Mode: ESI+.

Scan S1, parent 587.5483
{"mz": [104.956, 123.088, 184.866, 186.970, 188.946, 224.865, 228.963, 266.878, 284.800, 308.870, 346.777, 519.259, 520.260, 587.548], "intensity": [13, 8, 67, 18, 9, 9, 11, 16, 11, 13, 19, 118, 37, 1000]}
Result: Likely inorganic or metal-containing ion. This scan alone may not settle the call. Retention time: 6.9 min.

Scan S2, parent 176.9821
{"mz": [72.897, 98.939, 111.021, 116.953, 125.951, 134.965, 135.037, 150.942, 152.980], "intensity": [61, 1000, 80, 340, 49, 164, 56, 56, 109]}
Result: Likely inorganic or metal-containing ion. Retention time: 1.9 min.

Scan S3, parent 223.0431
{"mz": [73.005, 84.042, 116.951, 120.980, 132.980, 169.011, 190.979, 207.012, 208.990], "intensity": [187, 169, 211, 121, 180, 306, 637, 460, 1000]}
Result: Reads as iron adduct ion (FeC7H18NOCl+). Retention time: 4.0 min.

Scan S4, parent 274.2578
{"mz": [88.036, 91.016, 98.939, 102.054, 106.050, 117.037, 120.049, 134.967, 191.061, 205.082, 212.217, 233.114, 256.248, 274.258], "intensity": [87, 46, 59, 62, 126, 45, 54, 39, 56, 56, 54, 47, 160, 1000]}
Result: No formula scored well. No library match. Retention time: 4.3 min.

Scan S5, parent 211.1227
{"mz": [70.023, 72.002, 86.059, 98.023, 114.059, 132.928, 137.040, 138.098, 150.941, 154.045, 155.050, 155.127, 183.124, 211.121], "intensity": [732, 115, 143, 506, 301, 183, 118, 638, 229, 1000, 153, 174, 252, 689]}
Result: No formula scored well. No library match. Retention time: 0.1 min.

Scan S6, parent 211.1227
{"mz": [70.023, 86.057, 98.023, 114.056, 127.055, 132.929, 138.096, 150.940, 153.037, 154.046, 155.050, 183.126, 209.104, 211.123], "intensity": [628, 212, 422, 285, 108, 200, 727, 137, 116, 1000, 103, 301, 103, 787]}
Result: Neutral losses: CO to 183.126. No formula scored well. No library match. Retention time: 1.9 min.

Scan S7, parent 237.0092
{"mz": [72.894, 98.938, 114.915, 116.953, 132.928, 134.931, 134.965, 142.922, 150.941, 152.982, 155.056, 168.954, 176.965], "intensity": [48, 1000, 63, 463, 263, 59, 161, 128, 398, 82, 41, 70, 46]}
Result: Likely inorganic or metal-containing ion. Retention time: 0.2 min.

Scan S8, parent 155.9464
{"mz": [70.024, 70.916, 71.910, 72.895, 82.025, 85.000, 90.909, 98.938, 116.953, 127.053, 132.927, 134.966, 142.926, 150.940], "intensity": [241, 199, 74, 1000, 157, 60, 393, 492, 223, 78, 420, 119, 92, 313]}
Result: Likely inorganic or metal-containing ion. Retention time: 0.2 min.

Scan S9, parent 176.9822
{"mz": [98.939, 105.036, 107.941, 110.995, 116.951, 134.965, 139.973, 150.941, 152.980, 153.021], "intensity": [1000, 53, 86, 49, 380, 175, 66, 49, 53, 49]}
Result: Likely inorganic or metal-containing ion. Retention time: 0.7 min.

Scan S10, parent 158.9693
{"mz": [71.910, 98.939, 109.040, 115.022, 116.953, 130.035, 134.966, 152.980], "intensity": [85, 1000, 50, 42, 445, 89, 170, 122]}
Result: Likely inorganic or metal-containing ion. Retention time: 2.0 min.

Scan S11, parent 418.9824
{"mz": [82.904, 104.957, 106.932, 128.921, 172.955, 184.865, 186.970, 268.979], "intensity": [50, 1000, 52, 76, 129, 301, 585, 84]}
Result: Likely inorganic or metal-containing ion. Retention time: 6.1 min.

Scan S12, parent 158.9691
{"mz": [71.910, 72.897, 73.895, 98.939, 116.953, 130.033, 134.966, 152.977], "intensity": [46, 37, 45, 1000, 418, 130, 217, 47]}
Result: Likely inorganic or metal-containing ion. Retention time: 1.2 min.

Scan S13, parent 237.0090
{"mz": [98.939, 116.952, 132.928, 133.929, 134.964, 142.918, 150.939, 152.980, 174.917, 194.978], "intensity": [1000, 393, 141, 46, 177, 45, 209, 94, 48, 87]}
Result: Likely inorganic or metal-containing ion. Retention time: 2.0 min.

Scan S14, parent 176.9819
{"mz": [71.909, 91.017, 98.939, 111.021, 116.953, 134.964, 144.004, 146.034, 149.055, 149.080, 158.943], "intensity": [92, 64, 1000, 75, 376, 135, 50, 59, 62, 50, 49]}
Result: Likely inorganic or metal-containing ion. Retention time: 0.1 min.

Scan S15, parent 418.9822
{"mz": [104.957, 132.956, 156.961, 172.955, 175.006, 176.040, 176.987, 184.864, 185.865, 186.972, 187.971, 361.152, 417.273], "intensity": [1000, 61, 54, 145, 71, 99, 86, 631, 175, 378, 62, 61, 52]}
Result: Likely inorganic or metal-containing ion. Retention time: 7.3 min.

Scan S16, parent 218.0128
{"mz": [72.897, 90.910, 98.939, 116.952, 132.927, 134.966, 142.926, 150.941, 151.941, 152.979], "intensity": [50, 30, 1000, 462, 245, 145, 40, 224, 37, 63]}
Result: Likely inorganic or metal-containing ion. Retention time: 1.7 min.

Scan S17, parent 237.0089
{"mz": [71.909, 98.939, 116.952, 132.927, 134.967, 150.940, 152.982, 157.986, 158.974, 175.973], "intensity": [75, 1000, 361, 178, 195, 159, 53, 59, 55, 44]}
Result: Likely inorganic or metal-containing ion. Retention time: 0.8 min.

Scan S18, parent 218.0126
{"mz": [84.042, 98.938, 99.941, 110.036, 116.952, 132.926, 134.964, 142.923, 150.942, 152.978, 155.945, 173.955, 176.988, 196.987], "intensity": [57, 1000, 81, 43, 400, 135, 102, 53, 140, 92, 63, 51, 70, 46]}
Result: Likely inorganic or metal-containing ion. Retention time: 2.9 min.

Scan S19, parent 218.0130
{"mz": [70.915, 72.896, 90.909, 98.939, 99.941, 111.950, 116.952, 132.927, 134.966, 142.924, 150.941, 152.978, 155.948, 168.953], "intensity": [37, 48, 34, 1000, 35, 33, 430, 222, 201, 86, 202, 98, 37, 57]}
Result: Likely inorganic or metal-containing ion. Retention time: 1.1 min.

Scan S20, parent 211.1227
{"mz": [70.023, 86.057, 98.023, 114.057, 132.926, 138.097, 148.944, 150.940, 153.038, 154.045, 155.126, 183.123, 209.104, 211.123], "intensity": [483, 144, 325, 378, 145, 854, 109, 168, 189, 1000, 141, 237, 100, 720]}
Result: No formula scored well. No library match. Retention time: 1.3 min.

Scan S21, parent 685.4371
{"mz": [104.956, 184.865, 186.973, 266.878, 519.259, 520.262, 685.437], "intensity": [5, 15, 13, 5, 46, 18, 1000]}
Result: Best ion formula, uncertain: C42H63NaO4P+. Another ion of the same compound would help confirm this. Retention time: 7.2 min.

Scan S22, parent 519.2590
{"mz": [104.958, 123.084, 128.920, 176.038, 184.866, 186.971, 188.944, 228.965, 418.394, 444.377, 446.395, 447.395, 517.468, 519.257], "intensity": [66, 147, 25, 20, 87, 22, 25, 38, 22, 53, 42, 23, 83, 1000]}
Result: Best ion formula, uncertain: C27H34F3N4O3+. This scan alone may not settle the call. Retention time: 6.4 min.

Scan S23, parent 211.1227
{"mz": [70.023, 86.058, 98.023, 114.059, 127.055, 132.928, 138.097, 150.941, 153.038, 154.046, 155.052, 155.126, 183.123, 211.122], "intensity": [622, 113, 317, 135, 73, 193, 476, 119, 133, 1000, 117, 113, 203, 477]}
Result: No formula scored well. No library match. Retention time: 0.6 min.

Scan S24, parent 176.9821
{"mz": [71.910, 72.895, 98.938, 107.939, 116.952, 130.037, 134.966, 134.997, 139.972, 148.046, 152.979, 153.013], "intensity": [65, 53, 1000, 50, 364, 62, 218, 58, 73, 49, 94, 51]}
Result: Likely inorganic or metal-containing ion. Retention time: 1.3 min.

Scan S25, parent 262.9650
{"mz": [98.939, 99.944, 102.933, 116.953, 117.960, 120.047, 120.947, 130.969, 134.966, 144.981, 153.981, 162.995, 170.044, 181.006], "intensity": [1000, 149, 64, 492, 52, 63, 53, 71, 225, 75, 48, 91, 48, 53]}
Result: Likely inorganic or metal-containing ion. Retention time: 0.7 min.

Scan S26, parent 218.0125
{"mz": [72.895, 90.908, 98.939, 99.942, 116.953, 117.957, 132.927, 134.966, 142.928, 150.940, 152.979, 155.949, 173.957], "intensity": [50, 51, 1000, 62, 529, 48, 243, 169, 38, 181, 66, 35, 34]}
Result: Likely inorganic or metal-containing ion. Retention time: 2.2 min.

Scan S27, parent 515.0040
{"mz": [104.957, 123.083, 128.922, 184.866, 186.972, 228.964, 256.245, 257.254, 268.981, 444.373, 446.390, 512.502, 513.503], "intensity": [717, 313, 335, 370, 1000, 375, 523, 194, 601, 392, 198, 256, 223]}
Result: Likely inorganic or metal-containing ion. Retention time: 6.1 min.

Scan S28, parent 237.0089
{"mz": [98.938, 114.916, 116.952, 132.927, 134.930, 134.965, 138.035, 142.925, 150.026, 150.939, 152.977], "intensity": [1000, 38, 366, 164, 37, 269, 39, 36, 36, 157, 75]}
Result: Likely inorganic or metal-containing ion. Retention time: 1.4 min.

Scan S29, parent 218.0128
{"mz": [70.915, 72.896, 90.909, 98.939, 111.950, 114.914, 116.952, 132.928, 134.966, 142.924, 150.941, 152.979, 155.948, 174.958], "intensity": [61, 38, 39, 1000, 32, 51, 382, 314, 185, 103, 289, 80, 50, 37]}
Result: Likely inorganic or metal-containing ion. Retention time: 0.4 min.

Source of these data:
Acquired on: impact HD
Study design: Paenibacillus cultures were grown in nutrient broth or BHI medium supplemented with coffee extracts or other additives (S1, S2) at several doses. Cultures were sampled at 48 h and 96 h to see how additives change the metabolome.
Run type: pooled QC
Study: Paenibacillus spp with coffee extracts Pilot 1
Keywords: Paenibacillus, Coffee
MassIVE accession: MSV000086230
